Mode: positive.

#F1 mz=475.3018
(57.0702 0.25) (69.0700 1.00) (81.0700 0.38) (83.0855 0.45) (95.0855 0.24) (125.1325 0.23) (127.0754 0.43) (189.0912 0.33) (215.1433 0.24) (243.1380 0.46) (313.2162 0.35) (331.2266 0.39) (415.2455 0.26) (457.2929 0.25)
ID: Candidate ion formulas, none certain: C23H43N2O8+ (87% of fragment height); C26H44NaO6+ (87% of fragment height). If right, neutral C23H42N2O8, [M+H]+. Under C23H43N2O8+: fragment formulas: 415.2455 C20H35N2O7+, 331.2266 C21H31O3+, 313.2162 C21H29O2+, 243.1380 C16H19O2+, 215.1433 C15H19O+, 189.0912 C12H13O2+, 127.0754 C7H11O2+, 125.1325 C9H17+, 95.0855 C7H11+, 83.0855 C6H11+, 81.0700 C6H9+, 69.0700 C5H9+, 57.0702 C4H9+. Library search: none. Retention 7.2 min.

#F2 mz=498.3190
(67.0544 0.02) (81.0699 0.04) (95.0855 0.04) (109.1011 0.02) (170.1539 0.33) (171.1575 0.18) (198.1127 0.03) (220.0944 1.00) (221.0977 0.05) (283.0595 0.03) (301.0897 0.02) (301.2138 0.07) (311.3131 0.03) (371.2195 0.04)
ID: Tentative composition C28H45NNaO5+. Another ion of the same compound would help confirm this. Retention 7.5 min.
Fragment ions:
95.0855 C7H11+
170.1539 C10H20NO+
220.0944 C10H15NNaO3+
301.2138 C18H30NaO2+
371.2195 C21H32NaO4+

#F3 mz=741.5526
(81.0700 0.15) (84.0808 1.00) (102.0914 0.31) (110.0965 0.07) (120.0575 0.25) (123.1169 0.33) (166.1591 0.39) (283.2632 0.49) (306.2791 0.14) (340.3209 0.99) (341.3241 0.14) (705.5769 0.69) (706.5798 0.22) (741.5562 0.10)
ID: Neutral losses: HCl to 705.5769. Small ions: 166.1591 C11H20N+, 123.1169 C9H15+, 110.0965 C7H12N+, 102.0914 C5H12NO+, 84.0808 C5H10N+, 81.0700 C6H9+. Formula: undetermined. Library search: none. Retention 8.1 min.

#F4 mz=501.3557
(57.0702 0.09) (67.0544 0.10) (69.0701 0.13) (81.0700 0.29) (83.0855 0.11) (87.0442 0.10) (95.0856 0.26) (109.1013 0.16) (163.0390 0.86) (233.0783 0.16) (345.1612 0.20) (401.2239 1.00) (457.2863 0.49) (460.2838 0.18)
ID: Small ions: 109.1013 C8H13+, 95.0856 C7H11+, 87.0442 C4H7O2+, 83.0855 C6H11+, 81.0700 C6H9+, 69.0701 C5H9+, 67.0544 C5H7+, 57.0702 C4H9+. Formula: undetermined. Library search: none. Retention 8.8 min.

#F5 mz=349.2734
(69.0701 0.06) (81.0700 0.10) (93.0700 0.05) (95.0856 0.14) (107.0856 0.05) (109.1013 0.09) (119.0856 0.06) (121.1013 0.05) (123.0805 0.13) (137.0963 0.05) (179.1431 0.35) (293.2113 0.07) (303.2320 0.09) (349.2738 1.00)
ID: Ion C22H37O3+, likely [M+H]+ of C22H36O3; structure open. Retention 8.8 min.
Possible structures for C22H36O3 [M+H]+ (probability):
12,15-Epoxy-13,14-dimethyleicosa-10,12,14-trienoic acid, CCCCCc1oc(C=CCCCCCCCCC(=O)O)c(C)c1C, p=0.54
something else, p=0.46
Fragment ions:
69.0701 C5H9+
81.0700 C6H9+
93.0700 C7H9+
95.0856 C7H11+
107.0856 C8H11+
109.1013 C8H13+
119.0856 C9H11+
123.0805 C8H11O+
137.0963 C9H13O+
179.1431 C12H19O+
293.2113 C18H29O3+ loss of C4H8
303.2320 C20H31O2+ loss of C2H6O
349.2738 C22H37O3+ (precursor)

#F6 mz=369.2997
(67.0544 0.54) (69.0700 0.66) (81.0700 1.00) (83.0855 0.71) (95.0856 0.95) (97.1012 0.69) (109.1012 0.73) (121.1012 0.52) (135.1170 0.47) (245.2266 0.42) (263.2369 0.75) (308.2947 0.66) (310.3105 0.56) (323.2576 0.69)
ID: Tentative composition C22H41O4+. Retention 8.8 min.
Fragment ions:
67.0544 C5H7+
69.0700 C5H9+
81.0700 C6H9+
83.0855 C6H11+
95.0856 C7H11+
97.1012 C7H13+
109.1012 C8H13+
135.1170 C10H15+
263.2369 C18H31O+
323.2576 C20H35O3+ loss of C2H6O

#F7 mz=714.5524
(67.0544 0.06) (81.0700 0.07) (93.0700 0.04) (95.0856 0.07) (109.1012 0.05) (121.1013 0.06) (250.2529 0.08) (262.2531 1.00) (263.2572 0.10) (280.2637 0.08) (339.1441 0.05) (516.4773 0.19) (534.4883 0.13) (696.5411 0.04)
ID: A weak lead: HexCer 34:2;O3, C40H75NO9, [M+H]+. Retention 9.4 min.
Fragment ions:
67.0544 C5H7+
81.0700 C6H9+
93.0700 C7H9+
95.0856 C7H11+
109.1012 C8H13+
250.2529 C17H32N+
262.2531 C18H32N+
280.2637 C18H34NO+
339.1441 C17H23O7+
516.4773 C34H62NO2+
534.4883 C34H64NO3+
696.5411 C40H74NO8+ loss of H2O

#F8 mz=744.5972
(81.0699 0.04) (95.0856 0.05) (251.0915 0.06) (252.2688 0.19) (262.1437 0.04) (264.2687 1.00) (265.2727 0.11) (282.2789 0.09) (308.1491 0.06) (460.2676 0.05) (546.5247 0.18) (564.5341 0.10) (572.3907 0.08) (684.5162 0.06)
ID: Ion C42H82NO9+, likely [M+H]+ of C42H81NO9; structure open. Class: Sphingolipids. Retention 10.3 min.
Fragment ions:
81.0699 C6H9+
95.0856 C7H11+
251.0915 C13H15O5+
252.2688 C17H34N+
262.1437 C15H20NO3+
264.2687 C18H34N+
282.2789 C18H36NO+
308.1491 C16H22NO5+
546.5247 C36H68NO2+
564.5341 C36H70NO3+

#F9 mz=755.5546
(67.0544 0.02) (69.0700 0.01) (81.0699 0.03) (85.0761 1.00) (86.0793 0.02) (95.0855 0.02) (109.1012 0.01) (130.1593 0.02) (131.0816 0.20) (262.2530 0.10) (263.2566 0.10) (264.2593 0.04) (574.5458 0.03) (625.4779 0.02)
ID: Small ions: 131.0816 C5H11N2O2+, 85.0761 C4H9N2+. Formula: undetermined. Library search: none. Retention 10.5 min.

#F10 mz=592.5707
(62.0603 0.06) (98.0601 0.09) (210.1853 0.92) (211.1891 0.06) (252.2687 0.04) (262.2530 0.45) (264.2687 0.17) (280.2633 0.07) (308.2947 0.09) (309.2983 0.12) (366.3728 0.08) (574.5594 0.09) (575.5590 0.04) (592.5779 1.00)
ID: Small ions: 98.0601 C5H8NO+, 62.0603 C2H8NO+. Formula: undetermined. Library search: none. Retention 12.1 min.

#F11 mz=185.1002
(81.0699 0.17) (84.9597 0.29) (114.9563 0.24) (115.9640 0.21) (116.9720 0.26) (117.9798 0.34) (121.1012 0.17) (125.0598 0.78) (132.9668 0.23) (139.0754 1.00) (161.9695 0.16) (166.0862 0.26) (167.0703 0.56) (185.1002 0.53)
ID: Composition C9H14NO3+; not identified further. The selected precursor is its M+1 isotope peak. Retention 12.2 min.

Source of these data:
Sample origin: Alternaria
Instrument: Q Exactive
Study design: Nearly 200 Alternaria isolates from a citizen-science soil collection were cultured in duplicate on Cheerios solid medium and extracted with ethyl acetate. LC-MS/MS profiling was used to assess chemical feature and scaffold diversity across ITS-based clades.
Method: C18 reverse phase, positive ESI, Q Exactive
Time: 3 weeks
Material: fungal culture extract
Extract: ethyl acetate
Project: Chemical and Genetic Fungal Diversity
